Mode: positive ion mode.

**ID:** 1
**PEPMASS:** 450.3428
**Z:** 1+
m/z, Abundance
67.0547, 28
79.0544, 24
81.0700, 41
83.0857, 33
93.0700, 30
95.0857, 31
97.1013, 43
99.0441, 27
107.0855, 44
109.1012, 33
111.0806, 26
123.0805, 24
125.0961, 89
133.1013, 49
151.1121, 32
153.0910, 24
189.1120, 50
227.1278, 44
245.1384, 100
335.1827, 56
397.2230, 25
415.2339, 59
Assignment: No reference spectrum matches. No confident formula. Low-mass fragments fit 133.1013 C10H13+, 109.1012 C8H13+, 107.0855 C8H11+, 97.1013 C7H13+, 95.0857 C7H11+, 93.0700 C7H9+, 83.0857 C6H11+, 81.0700 C6H9+, 79.0544 C6H7+, 67.0547 C5H7+. Eluted at 172 s.

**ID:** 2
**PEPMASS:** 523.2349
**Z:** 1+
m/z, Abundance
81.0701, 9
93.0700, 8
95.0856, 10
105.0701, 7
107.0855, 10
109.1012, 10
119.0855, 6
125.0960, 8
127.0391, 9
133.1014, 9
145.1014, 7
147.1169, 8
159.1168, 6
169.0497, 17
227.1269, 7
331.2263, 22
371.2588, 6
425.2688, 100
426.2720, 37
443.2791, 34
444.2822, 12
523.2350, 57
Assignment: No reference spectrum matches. No confident formula. Mass differences fit SO3 to 443.2791. Low-mass fragments fit 159.1168 C12H15+, 147.1169 C11H15+, 145.1014 C11H13+, 133.1014 C10H13+, 119.0855 C9H11+, 109.1012 C8H13+, 107.0855 C8H11+, 105.0701 C8H9+, 95.0856 C7H11+, 93.0700 C7H9+, 81.0701 C6H9+. Eluted at 172 s.

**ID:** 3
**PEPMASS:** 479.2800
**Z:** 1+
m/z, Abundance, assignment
81.0701, 100, C6H9+
93.0700, 32, C7H9+
95.0856, 41, C7H11+
99.0805, 78, C6H11O+
107.0856, 43, C8H11+
109.1012, 57, C8H13+
119.0856, 32, C9H11+
121.1012, 38, C9H13+
125.0961, 47, C8H13O+
126.0220, 62, 
127.1119, 33, C8H15O+
133.1013, 52, C10H13+
145.1012, 47, C11H13+
153.0911, 44, C9H13O2+
157.1016, 34, C12H13+
159.1169, 40, C12H15+
227.1279, 65, C12H19O4+
245.1377, 33, 
253.1952, 32, C19H25+
255.2107, 39, C19H27+
351.1621, 33, C19H27O4S+
479.2830, 87, C27H43O5S+ precursor
Assignment: Best ion formula, uncertain: C27H43O5S+. Eluted at 172 s.

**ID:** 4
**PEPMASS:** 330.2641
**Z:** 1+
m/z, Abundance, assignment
67.0546, 9, C5H7+
71.0495, 5, C4H7O+
81.0701, 10, C6H9+
83.0857, 6, C6H11+
95.0856, 7, C7H11+
109.1013, 17, C8H13+
121.1012, 5, C9H13+
125.0597, 6, C7H9O2+
127.1118, 7, C8H15O+
156.1748, 6, C10H22N+
158.1541, 100, C9H20NO+
159.1576, 9, 
170.1177, 26, C9H16NO2+
188.1282, 26, C9H18NO3+
209.1174, 52, 
210.1206, 7, 
277.1794, 7, 
295.1896, 28, 
295.2259, 9, C18H31O3+ (loss of H2O + NH3)
296.1930, 7, 
312.2526, 8, C18H34NO3+ (loss of H2O)
330.2637, 11, C18H36NO4+ precursor
Assignment: Ion C18H36NO4+, likely [M+H]+ of C18H35NO4; structure open. Eluted at 170 s.

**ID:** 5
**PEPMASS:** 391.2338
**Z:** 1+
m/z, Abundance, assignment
55.0548, 32, C4H7+
69.0702, 17, C5H9+
83.0857, 100, C6H11+
97.1013, 54, C7H13+
107.0856, 25, C8H11+
111.0805, 54, C7H11O+
125.0961, 75, C8H13O+
129.0910, 31, C7H13O2+
149.0234, 71, C8H5O3+
157.0861, 23, C8H13O3+
171.1017, 16, C9H15O3+
175.0966, 53, C8H15O4+
189.1121, 46, C9H17O4+
203.1277, 24, C10H19O4+
213.1122, 29, C11H17O4+
217.1436, 26, C11H21O4+
227.1278, 36, C12H19O4+
231.1228, 28, C11H19O5+
245.1382, 68, C12H21O5+
355.2122, 30, C19H31O6+ (loss of 2 H2O)
373.2224, 91, C19H33O7+ (loss of H2O)
374.2265, 20, 
Assignment: Best ion formula, uncertain: C19H35O8+. Eluted at 170 s.

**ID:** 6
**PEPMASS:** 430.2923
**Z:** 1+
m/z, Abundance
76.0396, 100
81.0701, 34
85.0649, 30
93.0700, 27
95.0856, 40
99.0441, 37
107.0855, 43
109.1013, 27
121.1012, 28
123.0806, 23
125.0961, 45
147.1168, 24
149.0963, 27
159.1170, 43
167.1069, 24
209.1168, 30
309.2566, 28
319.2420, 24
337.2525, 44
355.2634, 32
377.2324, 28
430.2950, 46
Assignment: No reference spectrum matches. Ranked ion formulas (unconfirmed): C26H40NO4+ (100% of fragment height). Low-mass fragments fit 159.1170 C12H15+, 147.1168 C11H15+, 121.1012 C9H13+, 109.1013 C8H13+, 107.0855 C8H11+, 95.0856 C7H11+, 93.0700 C7H9+, 81.0701 C6H9+, 76.0396 C2H6NO2+. Eluted at 169 s.

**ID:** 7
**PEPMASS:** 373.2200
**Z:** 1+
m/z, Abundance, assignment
55.0548, 42, C4H7+
67.0546, 14, C5H7+
69.0702, 20, C5H9+
79.0545, 14, C6H7+
81.0701, 18, C6H9+
83.0857, 100, C6H11+
93.0700, 21, C7H9+
97.1013, 54, C7H13+
99.0441, 18, C5H7O2+
107.0856, 28, C8H11+
111.0805, 47, C7H11O+
125.0961, 64, C8H13O+
129.0910, 20, C7H13O2+
143.1067, 13, C8H15O2+
149.0598, 16, C9H9O2+
153.0911, 11, C9H13O2+
157.0863, 15, C8H13O3+
159.1169, 12, C12H15+
175.0969, 33, C8H15O4+
189.1122, 30, C9H17O4+
245.1377, 24, C12H21O5+
373.2227, 30, C19H33O7+ precursor
Assignment: Best ion formula, uncertain: C19H33O7+. Eluted at 170 s.

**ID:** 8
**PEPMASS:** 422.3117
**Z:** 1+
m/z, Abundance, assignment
67.0546, 30, C5H7+
81.0701, 33, C6H9+
83.0857, 14, C6H11+
93.0700, 23, C7H9+
95.0856, 16, C7H11+
99.0805, 14, C6H11O+
107.0856, 15, C8H11+
109.1012, 33, C8H13+
149.1326, 28, C11H17+
155.1067, 15, C9H15O2+
159.1169, 24, C12H15+
173.1174, 30, C9H17O3+
177.1275, 25, C12H17O+
179.1430, 14, C12H19O+
195.1380, 15, C12H19O2+
227.1280, 19, C12H19O4+
229.1436, 100, C12H21O4+
230.1470, 14, 
269.1745, 99, 
270.1779, 17, 
277.2159, 22, C18H29O2+
351.2532, 23, C21H35O4+ (loss of H9NO3)
Assignment: Ion C21H44NO7+, likely [M+NH4]+ of C21H40O7; structure open. Class: Fatty Acyls. Eluted at 170 s.

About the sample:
Species: Homo sapiens
Acquired on: Q Exactive
Study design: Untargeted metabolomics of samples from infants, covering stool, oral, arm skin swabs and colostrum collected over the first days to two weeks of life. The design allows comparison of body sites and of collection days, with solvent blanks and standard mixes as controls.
Extract: ethanol-water (9:1)
Method: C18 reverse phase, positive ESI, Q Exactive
Material: feces
Time: day 2
